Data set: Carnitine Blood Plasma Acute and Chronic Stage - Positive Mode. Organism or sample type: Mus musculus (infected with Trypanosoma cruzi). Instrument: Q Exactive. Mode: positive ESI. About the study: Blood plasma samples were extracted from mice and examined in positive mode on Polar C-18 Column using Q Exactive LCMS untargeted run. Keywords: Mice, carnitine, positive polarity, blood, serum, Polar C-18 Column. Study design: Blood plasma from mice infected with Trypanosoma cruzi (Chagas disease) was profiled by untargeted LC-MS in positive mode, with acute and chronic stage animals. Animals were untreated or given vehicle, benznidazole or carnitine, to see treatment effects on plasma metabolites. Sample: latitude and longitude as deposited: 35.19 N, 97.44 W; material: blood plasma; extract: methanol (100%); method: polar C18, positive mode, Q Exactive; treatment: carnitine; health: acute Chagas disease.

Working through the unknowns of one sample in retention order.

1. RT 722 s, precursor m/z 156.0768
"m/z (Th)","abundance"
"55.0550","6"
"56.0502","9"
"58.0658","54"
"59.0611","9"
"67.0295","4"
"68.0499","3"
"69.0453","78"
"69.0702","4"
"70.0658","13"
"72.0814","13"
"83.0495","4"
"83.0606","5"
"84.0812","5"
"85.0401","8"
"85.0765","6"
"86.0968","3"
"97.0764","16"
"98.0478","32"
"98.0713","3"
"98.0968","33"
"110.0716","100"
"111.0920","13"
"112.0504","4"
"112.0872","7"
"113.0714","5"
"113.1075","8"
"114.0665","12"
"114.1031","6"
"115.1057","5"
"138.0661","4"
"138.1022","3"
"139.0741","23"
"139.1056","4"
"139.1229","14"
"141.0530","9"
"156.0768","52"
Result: C6H10N3O2+; most likely C6H9N3O2 as [M+H]+. No structure assigned.
Peak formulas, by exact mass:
m/z 55.0550 C4H7+ (C2H3N3O2 lost)
m/z 56.0502 C3H6N+ (C3H4N2O2 lost)
m/z 58.0658 C3H8N+ (C3H2N2O2 lost)
m/z 59.0611 C2H7N2+ (C4H3NO2 lost)
m/z 69.0453 C3H5N2+ (C3H5NO2 lost)
m/z 70.0658 C4H8N+ (C2H2N2O2 lost)
m/z 72.0814 C4H10N+ (C2N2O2 lost)
m/z 83.0495 C5H7O+ (CH3N3O lost)
m/z 83.0606 C4H7N2+ (C2H3NO2 lost)
m/z 84.0812 C5H10N+ (CN2O2 lost)
m/z 85.0401 C3H5N2O+ (C3H5NO lost)
m/z 85.0765 C4H9N2+ (C2HNO2 lost)
m/z 97.0764 C5H9N2+ (CHNO2 lost)
m/z 110.0716 C5H8N3+ (CH2O2 lost)
m/z 112.0504 C4H6N3O+ (C2H4O lost)
m/z 112.0872 C5H10N3+ (CO2 lost)
m/z 113.0714 C5H9N2O+ (HNCO lost)
m/z 114.0665 C4H8N3O+ (C2H2O lost)
m/z 138.0661 C6H8N3O+ (H2O lost)
m/z 139.0741 C6H9N3O+•
m/z 156.0768 C6H10N3O2+ (precursor)
Possible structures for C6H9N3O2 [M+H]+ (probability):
histidine, NC(Cc1c[nH]cn1)C(=O)O (0.27)
something else (0.73)

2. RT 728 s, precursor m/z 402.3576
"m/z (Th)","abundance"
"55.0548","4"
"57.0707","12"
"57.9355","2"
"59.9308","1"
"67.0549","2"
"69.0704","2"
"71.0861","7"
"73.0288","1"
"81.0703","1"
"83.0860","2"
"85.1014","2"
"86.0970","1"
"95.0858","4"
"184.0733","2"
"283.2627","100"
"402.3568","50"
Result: Ion formula C23H48NO4+; adduct and structure open.

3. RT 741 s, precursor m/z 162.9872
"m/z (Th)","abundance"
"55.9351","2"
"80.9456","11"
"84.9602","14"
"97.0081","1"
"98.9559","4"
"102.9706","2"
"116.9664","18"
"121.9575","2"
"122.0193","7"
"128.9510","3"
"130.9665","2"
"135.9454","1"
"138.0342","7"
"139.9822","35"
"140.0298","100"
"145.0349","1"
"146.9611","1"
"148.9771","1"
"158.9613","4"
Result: Likely inorganic or metal-containing ion.
